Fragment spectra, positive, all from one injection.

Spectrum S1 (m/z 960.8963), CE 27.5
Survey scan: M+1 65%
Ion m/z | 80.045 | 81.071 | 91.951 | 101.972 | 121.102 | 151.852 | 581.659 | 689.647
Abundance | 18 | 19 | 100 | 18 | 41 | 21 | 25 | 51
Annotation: Ion formula probably C61H118NO6+. Much of the strong signal is not assigned to this ion. Elutes at 22.1 min.

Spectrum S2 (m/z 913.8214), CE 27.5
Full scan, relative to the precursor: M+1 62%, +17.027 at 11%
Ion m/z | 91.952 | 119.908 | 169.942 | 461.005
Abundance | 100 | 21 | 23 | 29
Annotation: Ion formula probably C59H109O6+. Elutes at 22.1 min.

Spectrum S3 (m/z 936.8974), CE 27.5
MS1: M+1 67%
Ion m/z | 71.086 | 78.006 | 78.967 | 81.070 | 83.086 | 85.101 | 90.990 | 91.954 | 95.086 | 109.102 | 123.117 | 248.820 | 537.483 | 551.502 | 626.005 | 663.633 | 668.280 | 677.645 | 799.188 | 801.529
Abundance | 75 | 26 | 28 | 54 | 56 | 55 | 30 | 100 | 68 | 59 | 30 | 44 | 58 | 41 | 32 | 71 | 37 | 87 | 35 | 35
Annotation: Ion formula probably C59H118NO6+. Class: Glycerolipids. Elutes at 22.1 min.
Annotated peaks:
  677.645 C44H85O4+
  663.633 C43H83O4+
  551.502 C35H67O4+
  123.117 C9H15+
  109.102 C8H13+
  95.086 C7H11+
  85.101 C6H13+
  83.086 C6H11+
  81.070 C6H9+
  71.086 C5H11+

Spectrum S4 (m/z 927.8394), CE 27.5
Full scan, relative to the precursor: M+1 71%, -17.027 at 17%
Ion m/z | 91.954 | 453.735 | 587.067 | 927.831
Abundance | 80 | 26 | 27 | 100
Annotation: Ion formula C58H112NaO6+; adduct and structure open. This ion alone may not settle the call. Much of the strong signal is not assigned to this ion. Elutes at 22.2 min.

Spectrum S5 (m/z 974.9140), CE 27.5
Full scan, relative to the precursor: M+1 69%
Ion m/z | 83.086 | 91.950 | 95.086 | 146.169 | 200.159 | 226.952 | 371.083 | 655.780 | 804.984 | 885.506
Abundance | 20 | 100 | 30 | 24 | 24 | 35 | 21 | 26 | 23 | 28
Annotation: Ion formula C62H120NO6+; adduct and structure open. This scan alone may not settle the call. Much of the strong signal is not assigned to this ion. Elutes at 22.2 min.

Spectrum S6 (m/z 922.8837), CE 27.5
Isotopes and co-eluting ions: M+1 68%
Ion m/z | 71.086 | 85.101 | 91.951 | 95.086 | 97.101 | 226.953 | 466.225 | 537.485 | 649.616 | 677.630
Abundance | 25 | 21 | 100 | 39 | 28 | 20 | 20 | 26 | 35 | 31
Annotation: Ion formula C58H116NO6+; adduct and structure open. This scan alone may not settle the call. Elutes at 22.2 min.
Annotated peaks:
  649.616 C42H81O4+
  97.101 C7H13+
  95.086 C7H11+
  85.101 C6H13+
  71.086 C5H11+

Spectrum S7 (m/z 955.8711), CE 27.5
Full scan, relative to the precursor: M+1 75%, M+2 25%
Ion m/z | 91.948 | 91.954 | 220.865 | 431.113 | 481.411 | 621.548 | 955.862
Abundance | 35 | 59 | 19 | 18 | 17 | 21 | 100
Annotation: Ion formula probably C60H116NaO6+. This ion alone may not settle the call. Much of the strong signal is not assigned to this ion. Elutes at 22.4 min.

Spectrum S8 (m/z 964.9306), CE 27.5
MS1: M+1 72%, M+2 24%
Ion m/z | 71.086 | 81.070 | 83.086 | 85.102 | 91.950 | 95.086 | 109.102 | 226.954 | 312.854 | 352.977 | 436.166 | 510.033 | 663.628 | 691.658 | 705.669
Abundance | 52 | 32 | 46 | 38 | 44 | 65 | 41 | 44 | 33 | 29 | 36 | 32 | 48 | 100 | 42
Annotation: Ion formula probably C61H122NO6+. Elutes at 22.5 min.
Annotated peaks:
  691.658 C45H87O4+
  663.628 C43H83O4+
  109.102 C8H13+
  95.086 C7H11+
  85.102 C6H13+
  83.086 C6H11+
  81.070 C6H9+
  71.086 C5H11+

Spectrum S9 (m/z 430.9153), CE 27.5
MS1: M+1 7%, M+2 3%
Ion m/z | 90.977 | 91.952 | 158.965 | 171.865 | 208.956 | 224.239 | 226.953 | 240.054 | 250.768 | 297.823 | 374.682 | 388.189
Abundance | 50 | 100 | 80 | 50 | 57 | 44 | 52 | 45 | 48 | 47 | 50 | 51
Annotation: Reads as inorganic or metal-containing ion. Elutes at 23.0 min.

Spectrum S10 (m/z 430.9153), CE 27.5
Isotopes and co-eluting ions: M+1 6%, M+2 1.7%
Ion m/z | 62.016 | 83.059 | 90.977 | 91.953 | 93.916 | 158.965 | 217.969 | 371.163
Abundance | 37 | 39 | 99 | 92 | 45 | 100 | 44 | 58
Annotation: Reads as inorganic or metal-containing ion. Elutes at 23.4 min.

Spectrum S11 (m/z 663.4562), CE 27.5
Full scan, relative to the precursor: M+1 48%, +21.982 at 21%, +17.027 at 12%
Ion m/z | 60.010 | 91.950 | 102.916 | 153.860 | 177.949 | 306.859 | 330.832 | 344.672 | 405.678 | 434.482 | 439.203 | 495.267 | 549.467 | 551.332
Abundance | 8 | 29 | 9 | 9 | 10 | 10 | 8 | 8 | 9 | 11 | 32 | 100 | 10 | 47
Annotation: [M+H]+ of C42H63O4P; best candidate, uncertain: Tris(2,4-di-tert-butylphenyl)phosphate, CC(C)(C)c1ccc(OP(=O)(Oc2ccc(C(C)(C)C)cc2C(C)(C)C)Oc2ccc(C(C)(C)C)cc2C(C)(C)C)c(C(C)(C)C)c1. This scan alone may not settle the call. Elutes at 23.5 min.
Annotated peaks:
  551.332 C34H48O4P+
  495.267 C30H40O4P+
  439.203 C26H32O4P+
Possible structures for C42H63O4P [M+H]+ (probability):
  64% Tris(2,4-di-tert-butylphenyl)phosphate, CC(C)(C)c1ccc(OP(=O)(Oc2ccc(C(C)(C)C)cc2C(C)(C)C)Oc2ccc(C(C)(C)C)cc2C(C)(C)C)c(C(C)(C)C)c1
  6% tris(3,5-ditert-butylphenyl) phosphate, CC(C)(C)c1cc(OP(=O)(Oc2cc(C(C)(C)C)cc(C(C)(C)C)c2)Oc2cc(C(C)(C)C)cc(C(C)(C)C)c2)cc(C(C)(C)C)c1
  30% other

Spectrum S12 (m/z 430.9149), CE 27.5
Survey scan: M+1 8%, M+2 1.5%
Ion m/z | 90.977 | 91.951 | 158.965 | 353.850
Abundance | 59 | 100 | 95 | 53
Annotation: Likely salt cluster ion: C6H6O12Na7+. Elutes at 24.1 min.

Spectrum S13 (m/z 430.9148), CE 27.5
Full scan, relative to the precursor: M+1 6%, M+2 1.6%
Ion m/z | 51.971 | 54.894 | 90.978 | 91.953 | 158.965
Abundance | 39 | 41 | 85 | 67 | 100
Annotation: Reads as inorganic or metal-containing ion. Elutes at 24.9 min.

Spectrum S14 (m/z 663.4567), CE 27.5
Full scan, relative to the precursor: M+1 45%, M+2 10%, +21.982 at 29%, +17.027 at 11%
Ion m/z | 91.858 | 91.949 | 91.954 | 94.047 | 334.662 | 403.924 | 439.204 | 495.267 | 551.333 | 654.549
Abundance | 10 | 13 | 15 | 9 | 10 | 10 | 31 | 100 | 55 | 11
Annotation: [M+H]+ of C42H63O4P; best candidate, uncertain: Tris(2,4-di-tert-butylphenyl)phosphate, CC(C)(C)c1ccc(OP(=O)(Oc2ccc(C(C)(C)C)cc2C(C)(C)C)Oc2ccc(C(C)(C)C)cc2C(C)(C)C)c(C(C)(C)C)c1. This scan alone may not settle the call. Elutes at 25.3 min.
Annotated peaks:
  551.333 C34H48O4P+
  495.267 C30H40O4P+
  439.204 C26H32O4P+
Possible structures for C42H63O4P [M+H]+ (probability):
  64% Tris(2,4-di-tert-butylphenyl)phosphate, CC(C)(C)c1ccc(OP(=O)(Oc2ccc(C(C)(C)C)cc2C(C)(C)C)Oc2ccc(C(C)(C)C)cc2C(C)(C)C)c(C(C)(C)C)c1
  6% tris(3,5-ditert-butylphenyl) phosphate, CC(C)(C)c1cc(OP(=O)(Oc2cc(C(C)(C)C)cc(C(C)(C)C)c2)Oc2cc(C(C)(C)C)cc(C(C)(C)C)c2)cc(C(C)(C)C)c1
  30% other

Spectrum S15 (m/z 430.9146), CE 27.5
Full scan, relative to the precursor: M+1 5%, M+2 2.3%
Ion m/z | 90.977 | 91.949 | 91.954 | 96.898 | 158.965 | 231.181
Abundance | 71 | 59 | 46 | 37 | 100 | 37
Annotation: Reads as inorganic or metal-containing ion. Elutes at 25.7 min.

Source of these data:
Mass spectrometer: Thermo Q Exactive Orbitrap
Study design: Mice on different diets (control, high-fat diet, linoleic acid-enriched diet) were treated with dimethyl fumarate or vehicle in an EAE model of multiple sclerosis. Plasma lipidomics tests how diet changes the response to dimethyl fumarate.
Run type: blank
Project: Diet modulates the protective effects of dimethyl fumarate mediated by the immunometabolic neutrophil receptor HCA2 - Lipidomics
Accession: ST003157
